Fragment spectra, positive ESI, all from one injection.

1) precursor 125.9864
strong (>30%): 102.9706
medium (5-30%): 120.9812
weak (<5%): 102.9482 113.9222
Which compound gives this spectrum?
Reads as inorganic or metal-containing ion. Elutes at 3.8 min.

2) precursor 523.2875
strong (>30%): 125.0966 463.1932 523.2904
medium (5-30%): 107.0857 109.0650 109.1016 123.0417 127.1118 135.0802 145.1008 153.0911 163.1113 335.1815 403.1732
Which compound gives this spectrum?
Low-mass fragments fit 145.1008 C11H13+, 127.1118 C8H15O+, 125.0966 C8H13O+, 109.1016 C8H13+, 109.0650 C7H9O+, 107.0857 C8H11+. No formula scored well. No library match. Elutes at 3.9 min.

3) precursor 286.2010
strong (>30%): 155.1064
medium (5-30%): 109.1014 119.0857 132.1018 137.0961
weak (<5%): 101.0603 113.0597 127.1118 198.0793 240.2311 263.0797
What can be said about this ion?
Low-mass fragments fit 109.1014 C8H13+. No formula scored well. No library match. Elutes at 4.0 min.

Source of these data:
Organisms in the study include: Homo sapiens, Felis catus
Mass spectrometer: qExactive
Study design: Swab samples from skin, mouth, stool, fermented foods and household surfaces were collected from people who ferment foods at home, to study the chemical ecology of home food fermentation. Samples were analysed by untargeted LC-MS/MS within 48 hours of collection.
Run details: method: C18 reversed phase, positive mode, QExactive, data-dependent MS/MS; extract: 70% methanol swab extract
Title: Fermentation Festival Samples GNPS
Tags: Fermentation
MassIVE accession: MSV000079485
